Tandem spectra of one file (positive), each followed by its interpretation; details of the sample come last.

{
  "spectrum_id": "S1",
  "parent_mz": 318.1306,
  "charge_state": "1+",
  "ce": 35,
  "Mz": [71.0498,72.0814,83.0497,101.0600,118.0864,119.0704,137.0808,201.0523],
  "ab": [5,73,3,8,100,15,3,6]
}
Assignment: Formula candidates: C10H25NO8P+ (97% of fragment height). If right, neutral C10H24NO8P, [M+H]+. If C10H25NO8P+: assigned ions: 201.0523 C5H14O6P+, 119.0704 C5H11O3+, 118.0864 C5H12NO2+, 101.0600 C5H9O2+, 72.0814 C4H10N+, 71.0498 C4H7O+. RT 328 s.

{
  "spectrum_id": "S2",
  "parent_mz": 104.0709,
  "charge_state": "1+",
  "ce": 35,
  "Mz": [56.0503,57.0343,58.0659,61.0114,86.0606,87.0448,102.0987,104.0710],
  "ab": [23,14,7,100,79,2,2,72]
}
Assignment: Composition C4H10NO2+; not identified further. Confidence 1.00. RT 309 s.
Peak assignments: 56.0503: C3H6N+ loss of CH4O2; 57.0343: C3H5O+ loss of CH5NO; 58.0659: C3H8N+ loss of CH2O2; 86.0606: C4H8NO+ loss of H2O; 104.0710: C4H10NO2+ precursor

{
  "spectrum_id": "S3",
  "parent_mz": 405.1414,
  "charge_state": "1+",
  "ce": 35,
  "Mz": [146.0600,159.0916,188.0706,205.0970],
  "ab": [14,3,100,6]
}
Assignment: Formula candidates: C21H22N2NaO5+ (96% of fragment height); C18H21N4O7+ (100% of fragment height). RT 325 s.

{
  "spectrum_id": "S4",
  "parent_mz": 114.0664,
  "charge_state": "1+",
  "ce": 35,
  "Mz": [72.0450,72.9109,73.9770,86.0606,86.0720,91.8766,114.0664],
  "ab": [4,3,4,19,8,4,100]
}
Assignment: Composition C4H8N3O+; not identified further. This scan alone may not settle the call. RT 303 s.

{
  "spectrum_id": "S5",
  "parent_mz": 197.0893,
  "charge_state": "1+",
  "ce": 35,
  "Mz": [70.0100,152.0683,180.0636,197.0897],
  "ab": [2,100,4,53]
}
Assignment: Ion C7H14N2NaO3+, likely [M+Na]+ of C7H14N2O3; structure open. Class: Carboxylic acids and derivatives. This scan alone may not settle the call. Confidence 0.85. RT 381 s.
Chance of each structure for C7H14N2O3 [M+Na]+: N-epsilon-Formyl-L-lysine, NC(CCCCNC=O)C(=O)O 16%; not listed 84%
Peak assignments: 152.0683: C6H11NNaO2+ loss of CH3NO; 197.0897: C7H14N2NaO3+ precursor

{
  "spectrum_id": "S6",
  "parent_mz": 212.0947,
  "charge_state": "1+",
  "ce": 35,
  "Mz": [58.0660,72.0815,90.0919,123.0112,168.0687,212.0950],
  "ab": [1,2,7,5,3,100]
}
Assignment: Composition C7H18NO4S+; not identified further. Class: Organic sulfonic acids and derivatives. Confidence 1.00. RT 313 s.
Chance of each structure for C7H17NO4S [M+H]+: C[N+](C)(CCO)CCCS(=O)(=O)[O-] 30%; not listed 70%
Peak assignments: 58.0660: C3H8N+; 72.0815: C4H10N+; 90.0919: C4H12NO+; 123.0112: C3H7O3S+ loss of C4H11NO; 168.0687: C5H14NO3S+ loss of C2H4O; 212.0950: C7H18NO4S+ precursor

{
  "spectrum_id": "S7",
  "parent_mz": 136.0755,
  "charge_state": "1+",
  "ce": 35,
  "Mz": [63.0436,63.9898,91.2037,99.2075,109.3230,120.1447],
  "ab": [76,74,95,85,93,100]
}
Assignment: Best ion formula, uncertain: C8H10NO+. May be an in-source fragment. Some main peaks are unassigned, so the spectrum may be mixed. RT 372 s.

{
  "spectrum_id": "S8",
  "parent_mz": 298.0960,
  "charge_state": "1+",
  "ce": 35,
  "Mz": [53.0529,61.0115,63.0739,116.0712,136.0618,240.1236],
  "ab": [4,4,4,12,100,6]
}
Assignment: [M+H]+ of C11H15N5O3S, probably 5'-methylthioadenosine, CSCC1OC(n2cnc3c(N)ncnc32)C(O)C1O. Confidence 0.71. RT 403 s.
Chance of each structure for C11H15N5O3S [M+H]+: 5'-methylthioadenosine, CSCC1OC(n2cnc3c(N)ncnc32)C(O)C1O 71%; not listed 29%
Peak assignments: 116.0712: C5H10NO2+; 136.0618: C5H6N5+ protonated adenine

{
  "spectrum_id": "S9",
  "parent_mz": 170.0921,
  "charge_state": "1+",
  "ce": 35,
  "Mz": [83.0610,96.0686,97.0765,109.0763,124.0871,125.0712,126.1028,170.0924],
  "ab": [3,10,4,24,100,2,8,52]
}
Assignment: [M+H]+ of C7H11N3O2, probably 1-Methyl-L-histidine, Cn1cnc(CC(N)C(=O)O)c1. Class: Carboxylic acids and derivatives. Confidence 0.79. RT 365 s.
Chance of each structure for C7H11N3O2 [M+H]+: 1-Methyl-L-histidine, Cn1cnc(CC(N)C(=O)O)c1 79%; 3-methylhistidine, Cn1cncc1CC(N)C(=O)O 4%; not listed 17%
Peak assignments: 97.0765: C5H9N2+ from *Cc1cn(C)cn1; 109.0763: C6H9N2+ loss of CH3NO2; 124.0871: C6H10N3+ loss of CH2O2; 126.1028: C6H12N3+ loss of CO2; 170.0924: C7H12N3O2+ precursor

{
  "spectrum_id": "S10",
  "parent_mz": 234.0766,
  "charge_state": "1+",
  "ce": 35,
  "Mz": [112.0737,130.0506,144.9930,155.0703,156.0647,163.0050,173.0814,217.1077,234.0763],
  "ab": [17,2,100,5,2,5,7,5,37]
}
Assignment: Tentatively C[N+](C)(CCO)CCCS(=O)(=O)[O-] (C7H17NO4S, [M+Na]+). Class: Organic sulfonic acids and derivatives. Confidence 0.58. RT 387 s.
Chance of each structure for C7H17NO4S [M+Na]+: C[N+](C)(CCO)CCCS(=O)(=O)[O-] 58%; not listed 42%
Peak assignments: 112.0737: C4H11NNaO+; 144.9930: C3H6NaO3S+ loss of C4H11NO; 234.0763: C7H17NNaO4S+ precursor

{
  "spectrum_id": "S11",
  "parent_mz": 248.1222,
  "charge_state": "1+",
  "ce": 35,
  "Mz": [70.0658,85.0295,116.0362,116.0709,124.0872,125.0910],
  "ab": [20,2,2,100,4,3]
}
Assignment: Formula candidates: C9H18N3O5+ (86% of fragment height). By mass alone: 70.0658 C4H8N+. RT 359 s.

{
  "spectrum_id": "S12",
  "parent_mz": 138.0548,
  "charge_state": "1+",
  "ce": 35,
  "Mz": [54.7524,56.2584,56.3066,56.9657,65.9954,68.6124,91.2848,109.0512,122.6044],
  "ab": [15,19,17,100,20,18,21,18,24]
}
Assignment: Best ion formula, uncertain: C7H8NO2+. Some main peaks are unassigned, so the spectrum may be mixed. RT 347 s.

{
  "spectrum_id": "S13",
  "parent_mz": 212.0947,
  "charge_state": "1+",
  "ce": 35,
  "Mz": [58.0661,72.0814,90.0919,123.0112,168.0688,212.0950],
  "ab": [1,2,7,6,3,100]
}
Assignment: Composition C7H18NO4S+; not identified further. Confidence 1.00. RT 340 s.
Chance of each structure for C7H17NO4S [M+H]+: C[N+](C)(CCO)CCCS(=O)(=O)[O-] 30%; not listed 70%
Peak assignments: 58.0661: C3H8N+; 72.0814: C4H10N+; 90.0919: C4H12NO+; 123.0112: C3H7O3S+ loss of C4H11NO; 168.0688: C5H14NO3S+ loss of C2H4O; 212.0950: C7H18NO4S+ precursor

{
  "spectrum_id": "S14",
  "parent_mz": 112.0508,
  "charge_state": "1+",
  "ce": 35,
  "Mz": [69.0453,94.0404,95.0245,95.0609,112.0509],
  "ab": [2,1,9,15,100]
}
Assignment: Composition C4H6N3O+; not identified further. RT 312 s.

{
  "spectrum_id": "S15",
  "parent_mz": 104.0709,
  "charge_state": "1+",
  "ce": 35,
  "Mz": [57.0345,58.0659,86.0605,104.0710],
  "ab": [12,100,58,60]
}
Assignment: [M+H]+ of C4H9NO2, probably 3-aminoisobutanoic acid, CC(CN)C(=O)O. Confidence 0.70. RT 362 s.
Chance of each structure for C4H9NO2 [M+H]+: 3-aminoisobutanoic acid, CC(CN)C(=O)O 70%; not listed 30%
Peak assignments: 57.0345: C3H5O+ loss of CH5NO; 58.0659: C3H8N+ loss of CH2O2; 86.0605: C4H8NO+ loss of H2O; 104.0710: C4H10NO2+ precursor

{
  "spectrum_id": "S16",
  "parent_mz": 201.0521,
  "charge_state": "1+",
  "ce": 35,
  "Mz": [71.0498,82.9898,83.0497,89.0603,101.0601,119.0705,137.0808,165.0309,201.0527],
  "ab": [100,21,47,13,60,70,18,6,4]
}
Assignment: [M+H]+ of C5H13O6P, probably OCC(CO)(CO)COP(O)O. Confidence 0.72. RT 340 s.
Chance of each structure for C5H13O6P [M+H]+: OCC(CO)(CO)COP(O)O 72%; not listed 28%
Peak assignments: 71.0498: C4H7O+; 82.9898: H4O3P+; 83.0497: C5H7O+; 89.0603: C4H9O2+; 101.0601: C5H9O2+ loss of H5O4P; 119.0705: C5H11O3+ from *CC(CO)(CO)CO; 165.0309: C5H10O4P+ loss of 2 H2O; 201.0527: C5H14O6P+ precursor

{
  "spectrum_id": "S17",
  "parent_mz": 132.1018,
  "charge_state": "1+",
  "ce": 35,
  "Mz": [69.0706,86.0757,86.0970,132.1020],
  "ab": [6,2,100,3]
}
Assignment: Ion C6H14NO2+, likely [M+H]+ of C6H13NO2; structure open. Confidence 0.85. RT 300 s.
Chance of each structure for C6H13NO2 [M+H]+: Norleucine, CCCCC(N)C(=O)O 30%; Leucine, CC(C)CC(N)C(=O)O 12%; Isoleucine, CCC(C)C(N)C(=O)O 4%; not listed 54%
Peak assignments: 69.0706: C5H9+ loss of CH5NO2; 86.0970: C5H12N+ loss of CH2O2; 132.1020: C6H14NO2+ precursor

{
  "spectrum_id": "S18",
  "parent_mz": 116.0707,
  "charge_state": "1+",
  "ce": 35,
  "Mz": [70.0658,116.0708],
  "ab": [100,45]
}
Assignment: Tentatively Proline, O=C(O)C1CCCN1 (C5H9NO2, [M+H]+). This scan alone may not settle the call. Confidence 0.57. RT 368 s.
Chance of each structure for C5H9NO2 [M+H]+: Proline, O=C(O)C1CCCN1 57%; 2-imino-3-methylbutanoic acid, CC(C)C(=N)C(=O)O 5%; 2-iminopentanoic acid, CCCC(=N)C(=O)O 4%; not listed 34%
Peak assignments: 70.0658: C4H8N+ loss of CH2O2; 116.0708: C5H10NO2+ precursor

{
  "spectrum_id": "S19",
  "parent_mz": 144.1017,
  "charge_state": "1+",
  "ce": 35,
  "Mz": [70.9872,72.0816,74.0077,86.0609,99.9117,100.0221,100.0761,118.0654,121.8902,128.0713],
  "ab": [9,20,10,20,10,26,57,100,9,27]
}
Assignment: Composition C7H14NO2+; not identified further. Some main peaks are unassigned, so the spectrum may be mixed. RT 309 s.

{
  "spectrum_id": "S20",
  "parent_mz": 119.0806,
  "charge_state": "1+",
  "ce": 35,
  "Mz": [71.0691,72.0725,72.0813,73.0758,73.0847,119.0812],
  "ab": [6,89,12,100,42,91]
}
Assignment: Neutral losses: CH2O2 to 73.0758. By mass alone: 73.0758 C3H9N2+, 72.0813 C4H10N+. RT 350 s.

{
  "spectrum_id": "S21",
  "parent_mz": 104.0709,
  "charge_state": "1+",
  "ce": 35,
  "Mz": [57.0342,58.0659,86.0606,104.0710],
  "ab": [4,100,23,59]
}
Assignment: [M+H]+ of C4H9NO2, probably 3-aminoisobutanoic acid, CC(CN)C(=O)O. Confidence 0.70. RT 334 s.
Chance of each structure for C4H9NO2 [M+H]+: 3-aminoisobutanoic acid, CC(CN)C(=O)O 70%; not listed 30%
Peak assignments: 57.0342: C3H5O+ loss of CH5NO; 58.0659: C3H8N+ loss of CH2O2; 86.0606: C4H8NO+ loss of H2O; 104.0710: C4H10NO2+ precursor

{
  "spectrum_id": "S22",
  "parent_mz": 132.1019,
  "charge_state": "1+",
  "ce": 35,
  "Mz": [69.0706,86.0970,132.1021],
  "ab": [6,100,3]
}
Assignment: Ion C6H14NO2+, likely [M+H]+ of C6H13NO2; structure open. Class: Carboxylic acids and derivatives. Confidence 0.83. RT 321 s.
Chance of each structure for C6H13NO2 [M+H]+: Norleucine, CCCCC(N)C(=O)O 30%; Leucine, CC(C)CC(N)C(=O)O 11%; not listed 59%
Peak assignments: 69.0706: C5H9+ loss of CH5NO2; 86.0970: C5H12N+ loss of CH2O2; 132.1021: C6H14NO2+ precursor

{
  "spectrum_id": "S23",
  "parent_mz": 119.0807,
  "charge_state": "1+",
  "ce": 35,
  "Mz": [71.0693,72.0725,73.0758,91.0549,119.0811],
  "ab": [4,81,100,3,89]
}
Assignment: Neutral losses: CH2O2 to 73.0758. By mass alone: 73.0758 C3H9N2+. RT 378 s.

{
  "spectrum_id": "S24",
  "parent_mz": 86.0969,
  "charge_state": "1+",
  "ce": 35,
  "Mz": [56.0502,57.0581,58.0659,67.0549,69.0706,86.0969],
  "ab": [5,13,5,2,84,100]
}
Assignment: Ion C5H12N+, likely [M+H]+ of C5H11N; structure open. Confidence 0.82. RT 287 s.
Peak assignments: 56.0502: C3H6N+ loss of C2H6; 58.0659: C3H8N+ loss of C2H4; 69.0706: C5H9+ loss of NH3; 86.0969: C5H12N+ precursor

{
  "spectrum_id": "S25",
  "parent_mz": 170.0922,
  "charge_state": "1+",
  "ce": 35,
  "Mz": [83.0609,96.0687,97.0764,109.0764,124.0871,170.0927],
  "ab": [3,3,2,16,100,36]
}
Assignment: [M+H]+ of C7H11N3O2, probably 1-Methyl-L-histidine, Cn1cnc(CC(N)C(=O)O)c1. Class: Carboxylic acids and derivatives. Confidence 0.79. RT 387 s.
Chance of each structure for C7H11N3O2 [M+H]+: 1-Methyl-L-histidine, Cn1cnc(CC(N)C(=O)O)c1 79%; 3-methylhistidine, Cn1cncc1CC(N)C(=O)O 4%; not listed 17%
Peak assignments: 109.0764: C6H9N2+ loss of CH3NO2; 124.0871: C6H10N3+ loss of CH2O2; 170.0927: C7H12N3O2+ precursor

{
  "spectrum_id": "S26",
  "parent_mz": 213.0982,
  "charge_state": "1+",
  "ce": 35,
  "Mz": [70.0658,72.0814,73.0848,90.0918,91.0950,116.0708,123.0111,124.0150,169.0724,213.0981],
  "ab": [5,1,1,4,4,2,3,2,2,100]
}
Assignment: Composition C7H18NO4S+; not identified further. Class: Organic sulfonic acids and derivatives. What was isolated is the M+1 isotope of that ion. Confidence 0.98. RT 319 s.

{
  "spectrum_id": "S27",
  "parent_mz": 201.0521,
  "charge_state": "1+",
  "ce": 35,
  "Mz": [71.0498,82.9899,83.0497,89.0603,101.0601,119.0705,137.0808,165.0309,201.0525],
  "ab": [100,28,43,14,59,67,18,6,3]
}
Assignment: [M+H]+ of C5H13O6P, probably OCC(CO)(CO)COP(O)O. Confidence 0.72. RT 316 s.
Chance of each structure for C5H13O6P [M+H]+: OCC(CO)(CO)COP(O)O 72%; not listed 28%
Peak assignments: 71.0498: C4H7O+; 82.9899: H4O3P+; 83.0497: C5H7O+; 89.0603: C4H9O2+; 101.0601: C5H9O2+ loss of H5O4P; 119.0705: C5H11O3+ from *CC(CO)(CO)CO; 165.0309: C5H10O4P+ loss of 2 H2O; 201.0525: C5H14O6P+ precursor

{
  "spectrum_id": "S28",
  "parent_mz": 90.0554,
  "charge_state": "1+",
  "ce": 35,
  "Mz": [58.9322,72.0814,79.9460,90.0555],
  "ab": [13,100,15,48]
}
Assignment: Composition C3H8NO2+; not identified further. This scan alone may not settle the call. Some main peaks are unassigned, so the spectrum may be mixed. RT 397 s.

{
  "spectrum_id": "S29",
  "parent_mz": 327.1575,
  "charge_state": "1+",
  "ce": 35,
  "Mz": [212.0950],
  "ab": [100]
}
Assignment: Formula candidates: C12H27N2O6S+ (78% of fragment height). RT 350 s.

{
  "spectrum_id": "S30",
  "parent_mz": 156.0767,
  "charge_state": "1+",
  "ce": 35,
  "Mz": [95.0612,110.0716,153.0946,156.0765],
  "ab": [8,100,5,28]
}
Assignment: Ion C6H10N3O2+, likely [M+H]+ of C6H9N3O2; structure open. Confidence 0.80. RT 390 s.
Chance of each structure for C6H9N3O2 [M+H]+: histidine, NC(Cc1c[nH]cn1)C(=O)O 38%; 3-(1-Pyrazolyl)-alanine, NC(Cn1cccn1)C(=O)O 7%; Cc1ncc(N)n1CC(=O)O (in silico) 5%; not listed 50%
Peak assignments: 95.0612: C5H7N2+ loss of CH3NO2; 110.0716: C5H8N3+ loss of CH2O2; 156.0765: C6H10N3O2+ precursor

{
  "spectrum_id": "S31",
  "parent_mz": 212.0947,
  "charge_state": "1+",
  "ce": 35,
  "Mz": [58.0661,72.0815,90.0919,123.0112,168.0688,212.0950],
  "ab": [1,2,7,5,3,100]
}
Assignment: Composition C7H18NO4S+; not identified further. Class: Organic sulfonic acids and derivatives. Confidence 1.00. RT 362 s.
Chance of each structure for C7H17NO4S [M+H]+: C[N+](C)(CCO)CCCS(=O)(=O)[O-] 30%; not listed 70%
Peak assignments: 58.0661: C3H8N+; 72.0815: C4H10N+; 90.0919: C4H12NO+; 123.0112: C3H7O3S+ loss of C4H11NO; 168.0688: C5H14NO3S+ loss of C2H4O; 212.0950: C7H18NO4S+ precursor

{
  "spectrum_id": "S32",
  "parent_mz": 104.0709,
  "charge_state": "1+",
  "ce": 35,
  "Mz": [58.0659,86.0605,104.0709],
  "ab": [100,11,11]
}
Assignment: [M+H]+ of C4H9NO2, probably 3-aminoisobutanoic acid, CC(CN)C(=O)O. Confidence 0.70. RT 384 s.
Chance of each structure for C4H9NO2 [M+H]+: 3-aminoisobutanoic acid, CC(CN)C(=O)O 70%; not listed 30%
Peak assignments: 58.0659: C3H8N+ loss of CH2O2; 86.0605: C4H8NO+ loss of H2O; 104.0709: C4H10NO2+ precursor

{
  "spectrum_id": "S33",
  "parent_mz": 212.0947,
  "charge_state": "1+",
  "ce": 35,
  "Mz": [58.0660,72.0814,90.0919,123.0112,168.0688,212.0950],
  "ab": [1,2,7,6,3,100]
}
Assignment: Composition C7H18NO4S+; not identified further. Class: Organic sulfonic acids and derivatives. Confidence 1.00. RT 290 s.
Chance of each structure for C7H17NO4S [M+H]+: C[N+](C)(CCO)CCCS(=O)(=O)[O-] 30%; not listed 70%
Peak assignments: 58.0660: C3H8N+; 72.0814: C4H10N+; 90.0919: C4H12NO+; 123.0112: C3H7O3S+ loss of C4H11NO; 168.0688: C5H14NO3S+ loss of C2H4O; 212.0950: C7H18NO4S+ precursor

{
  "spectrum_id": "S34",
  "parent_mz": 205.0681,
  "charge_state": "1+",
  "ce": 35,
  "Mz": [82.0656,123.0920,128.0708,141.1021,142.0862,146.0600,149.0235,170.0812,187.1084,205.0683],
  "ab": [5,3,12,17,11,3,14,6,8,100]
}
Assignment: Best ion formula, uncertain: C6H14NaO6+. RT 403 s.

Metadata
Organism or sample type: Mus musculus
MS platform: Thermo Q Exactive Orbitrap
Preparation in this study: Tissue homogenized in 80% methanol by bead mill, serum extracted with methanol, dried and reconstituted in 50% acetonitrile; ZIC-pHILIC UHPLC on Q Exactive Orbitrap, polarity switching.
Health: normal pregnancy (euglycemic)
Time: embryonic day 15
Treatment: 13C-glucose infusion of dam for 3 hours
Material: fetal brain
Genotype: wild type dam
Dataset: Atlas of fetal metabolism during mid-to-late gestation and diabetic pregnancy!
Accession: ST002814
